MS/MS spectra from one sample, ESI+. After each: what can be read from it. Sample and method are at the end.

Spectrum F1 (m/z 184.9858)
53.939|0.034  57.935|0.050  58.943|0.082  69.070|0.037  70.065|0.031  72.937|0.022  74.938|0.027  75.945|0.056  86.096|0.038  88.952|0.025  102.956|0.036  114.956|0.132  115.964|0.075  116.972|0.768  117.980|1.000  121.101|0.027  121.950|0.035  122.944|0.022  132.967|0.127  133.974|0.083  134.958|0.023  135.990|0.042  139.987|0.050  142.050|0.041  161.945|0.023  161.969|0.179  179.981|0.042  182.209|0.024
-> Reads as inorganic or metal-containing ion. RT 1.8 min.

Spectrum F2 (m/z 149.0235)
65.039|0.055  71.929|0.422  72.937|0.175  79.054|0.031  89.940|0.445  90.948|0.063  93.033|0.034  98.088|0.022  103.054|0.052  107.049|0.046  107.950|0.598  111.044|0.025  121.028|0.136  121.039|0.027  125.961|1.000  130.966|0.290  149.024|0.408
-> Reads as inorganic or metal-containing ion. RT 1.7 min.

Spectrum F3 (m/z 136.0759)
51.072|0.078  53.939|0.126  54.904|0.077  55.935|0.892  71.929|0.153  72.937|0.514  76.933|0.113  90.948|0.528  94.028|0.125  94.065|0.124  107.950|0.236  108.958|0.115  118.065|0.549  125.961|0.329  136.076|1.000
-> Tentative composition C8H10NO+. RT 1.8 min.

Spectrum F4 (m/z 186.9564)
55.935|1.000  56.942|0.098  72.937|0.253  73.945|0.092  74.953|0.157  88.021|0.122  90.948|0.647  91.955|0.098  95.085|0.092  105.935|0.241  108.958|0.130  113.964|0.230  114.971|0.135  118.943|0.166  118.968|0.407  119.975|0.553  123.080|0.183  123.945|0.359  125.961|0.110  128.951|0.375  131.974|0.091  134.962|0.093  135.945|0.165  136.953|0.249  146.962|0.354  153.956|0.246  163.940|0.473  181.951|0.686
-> Reads as inorganic or metal-containing ion. RT 1.7 min.

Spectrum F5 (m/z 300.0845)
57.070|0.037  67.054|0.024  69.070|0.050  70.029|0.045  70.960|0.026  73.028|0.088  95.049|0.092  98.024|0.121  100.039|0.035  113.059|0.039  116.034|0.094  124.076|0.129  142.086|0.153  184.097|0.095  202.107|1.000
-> Likely Phosphopantothenic acid, CC(C)(COP(=O)(O)O)C(O)C(=O)NCCC(=O)O (C9H18NO8P, [M+H]+). RT 1.8 min.
Ranked candidates for C9H18NO8P [M+H]+: Phosphopantothenic acid, CC(C)(COP(=O)(O)O)C(O)C(=O)NCCC(=O)O, p=82%; other, p=18%
Annotated peaks: m/z 69.070 C5H9+; m/z 70.029 C3H4NO+; m/z 73.028 C3H5O2+; m/z 95.049 C6H7O+; m/z 98.024 C4H4NO2+; m/z 116.034 C4H6NO3+ (C5H13O5P lost); m/z 124.076 C7H10NO+ (C2H9O7P lost); m/z 142.086 C7H12NO2+ (C2H7O6P lost); m/z 202.107 C9H16NO4+ (H3PO4 lost)

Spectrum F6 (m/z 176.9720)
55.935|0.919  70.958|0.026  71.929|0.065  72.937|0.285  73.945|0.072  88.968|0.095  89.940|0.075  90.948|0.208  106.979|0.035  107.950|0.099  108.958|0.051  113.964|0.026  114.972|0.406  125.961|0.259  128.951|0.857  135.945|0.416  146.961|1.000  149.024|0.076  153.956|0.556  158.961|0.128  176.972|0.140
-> Reads as inorganic or metal-containing ion. RT 1.7 min.

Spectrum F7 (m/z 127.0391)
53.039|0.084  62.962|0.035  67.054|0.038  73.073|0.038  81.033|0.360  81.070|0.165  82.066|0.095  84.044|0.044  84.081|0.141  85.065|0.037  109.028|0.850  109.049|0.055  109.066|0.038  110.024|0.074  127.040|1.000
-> Neutral losses: H2O to 109.028, CH2O2 to 81.033. Small ions: 109.028 C6H5O2+, 81.033 C5H5O+, 53.039 C4H5+. No confident formula. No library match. RT 1.7 min.

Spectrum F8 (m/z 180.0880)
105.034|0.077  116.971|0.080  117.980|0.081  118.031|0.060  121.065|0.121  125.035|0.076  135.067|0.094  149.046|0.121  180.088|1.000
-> Composition C7H10N5O+; not identified further. This scan alone may not settle the call. RT 1.7 min.

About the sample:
Species: Mus musculus
Acquired on: Q Exactive
Sample: material: liver; extract: 70% methanol
Data set: BAAT knockout mouse metabolome
